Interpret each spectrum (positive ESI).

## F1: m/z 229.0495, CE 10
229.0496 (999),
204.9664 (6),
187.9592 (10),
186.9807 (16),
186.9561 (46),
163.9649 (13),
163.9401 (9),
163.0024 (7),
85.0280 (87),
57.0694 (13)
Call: Reads as inorganic or metal-containing ion. (p = 0.65).

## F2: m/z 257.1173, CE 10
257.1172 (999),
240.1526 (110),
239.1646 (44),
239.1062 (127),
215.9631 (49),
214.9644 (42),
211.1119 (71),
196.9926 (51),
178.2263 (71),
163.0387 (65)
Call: Ion formula C16H17O3+; adduct and structure open.

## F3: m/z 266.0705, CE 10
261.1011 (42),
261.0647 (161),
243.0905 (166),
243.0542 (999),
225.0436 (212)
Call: Reads as metal adduct ion. (p = 0.60).

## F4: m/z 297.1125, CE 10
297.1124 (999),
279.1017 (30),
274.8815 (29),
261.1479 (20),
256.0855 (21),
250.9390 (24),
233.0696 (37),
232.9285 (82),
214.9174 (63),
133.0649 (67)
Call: Ion formula probably C18H17O4+.

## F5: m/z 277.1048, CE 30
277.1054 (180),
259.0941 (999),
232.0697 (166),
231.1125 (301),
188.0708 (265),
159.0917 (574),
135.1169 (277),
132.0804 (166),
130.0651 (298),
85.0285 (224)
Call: Ion formula C13H18NaO5+; adduct and structure open. A better scan would help confirm this.

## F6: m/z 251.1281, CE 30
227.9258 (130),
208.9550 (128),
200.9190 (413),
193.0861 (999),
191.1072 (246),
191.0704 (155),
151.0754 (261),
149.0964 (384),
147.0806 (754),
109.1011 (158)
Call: Likely formula C14H18O4 ([M+H]+, ion C14H19O4+). (p = 0.83).
Peak formulas, by exact mass: 193.0861 = C11H13O3+ (C3H6O lost); 191.1072 = C12H15O2+ (C2H4O2 lost); 191.0704 = C11H11O3+ (C3H8O lost); 151.0754 = C9H11O2+; 149.0964 = C10H13O+; 147.0806 = C10H11O+; 109.1011 = C8H13+

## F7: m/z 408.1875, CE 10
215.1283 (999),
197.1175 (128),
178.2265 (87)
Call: Likely formula C17H26O10 ([M+NH4]+, ion C17H30NO10+). A better scan would help confirm this. (p = 0.83).
Peak formulas, by exact mass: 215.1283 = C11H19O4+; 197.1175 = C11H17O3+

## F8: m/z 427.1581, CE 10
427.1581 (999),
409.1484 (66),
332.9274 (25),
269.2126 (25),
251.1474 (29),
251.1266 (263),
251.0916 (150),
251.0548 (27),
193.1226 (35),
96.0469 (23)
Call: Ion formula probably C18H28NaO10+. (p = 0.71).
Peak formulas, by exact mass: 427.1581 = precursor; 409.1484 = C18H26NaO9+ (H2O lost); 251.1266 = C12H20NaO4+; 251.0916 = C13H15O5+; 193.1226 = C12H17O2+

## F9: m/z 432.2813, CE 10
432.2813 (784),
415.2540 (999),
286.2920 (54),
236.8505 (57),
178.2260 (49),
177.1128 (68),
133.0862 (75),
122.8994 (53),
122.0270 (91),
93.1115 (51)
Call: [M+NH4]+ of C18H38O10, probably Nonaethylene glycol, OCCOCCOCCOCCOCCOCCOCCOCCOCCO. Class: Organooxygen compounds. A better scan would help confirm this. (p = 0.71).
Peak formulas, by exact mass: 432.2813 = precursor; 415.2540 = C18H39O10+ (NH3 lost); 177.1128 = C8H17O4+; 133.0862 = C6H13O3+
Candidates for C18H38O10 [M+NH4]+, with the chance of each: 71% Nonaethylene glycol, OCCOCCOCCOCCOCCOCCOCCOCCOCCO; 29% other

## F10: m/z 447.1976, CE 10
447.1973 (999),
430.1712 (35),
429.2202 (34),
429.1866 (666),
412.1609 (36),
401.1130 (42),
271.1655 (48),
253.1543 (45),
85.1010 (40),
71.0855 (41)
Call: Ion formula C19H31N2O10+; adduct and structure open. A better scan would help confirm this. (p = 0.97).
Peak formulas, by exact mass: 447.1973 = precursor; 430.1712 = C19H28NO10+ (NH3 lost); 429.1866 = C19H29N2O9+ (H2O lost); 412.1609 = C19H26NO9+ (H2O + NH3 lost); 271.1655 = C13H23N2O4+; 253.1543 = C13H21N2O3+; 85.1010 = C6H13+; 71.0855 = C5H11+

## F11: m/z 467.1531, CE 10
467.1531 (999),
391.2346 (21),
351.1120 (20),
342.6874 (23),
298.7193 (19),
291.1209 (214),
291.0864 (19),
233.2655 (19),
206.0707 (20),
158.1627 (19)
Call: Ion formula probably C20H28NaO11+. (p = 0.61).
Peak formulas, by exact mass: 467.1531 = precursor; 291.1209 = C14H20NaO5+; 291.0864 = C15H15O6+

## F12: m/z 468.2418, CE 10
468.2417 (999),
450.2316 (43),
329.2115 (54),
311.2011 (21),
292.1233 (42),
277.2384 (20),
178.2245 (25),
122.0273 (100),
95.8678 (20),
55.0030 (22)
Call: Ion formula probably C24H38NO6S+. (p = 0.74).
Peak formulas, by exact mass: 468.2417 = precursor; 450.2316 = C24H36NO5S+ (H2O lost); 329.2115 = C21H29O3+; 311.2011 = C21H27O2+; 277.2384 = C15H33O4+; 122.0273 = C3H8NO2S+

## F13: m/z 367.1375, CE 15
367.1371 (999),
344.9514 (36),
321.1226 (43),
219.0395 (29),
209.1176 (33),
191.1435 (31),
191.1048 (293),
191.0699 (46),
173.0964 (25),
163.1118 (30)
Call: Likely formula C16H24O8 ([M+Na]+, ion C16H24NaO8+). A better scan would help confirm this. (p = 0.92).
Peak formulas, by exact mass: 367.1371 = precursor; 209.1176 = C12H17O3+; 191.1435 = C13H19O+; 191.1048 = C10H16NaO2+; 191.0699 = C11H11O3+; 173.0964 = C12H13O+; 163.1118 = C11H15O+

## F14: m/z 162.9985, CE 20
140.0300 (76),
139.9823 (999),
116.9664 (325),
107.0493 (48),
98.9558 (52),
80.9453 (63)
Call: Reads as inorganic or metal-containing ion. (p = 0.80).

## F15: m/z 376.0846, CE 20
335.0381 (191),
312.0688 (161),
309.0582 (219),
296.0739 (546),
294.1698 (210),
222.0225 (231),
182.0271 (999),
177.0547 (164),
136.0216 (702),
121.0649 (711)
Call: Losses from the precursor: CH2O2 + H2O to 312.0688. By mass alone: 121.0649 C8H9O+. Candidate ion formulas, none certain: C18H18NO6S+, score 0.29.

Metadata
Source given for the study: Homo sapiens
Dataset: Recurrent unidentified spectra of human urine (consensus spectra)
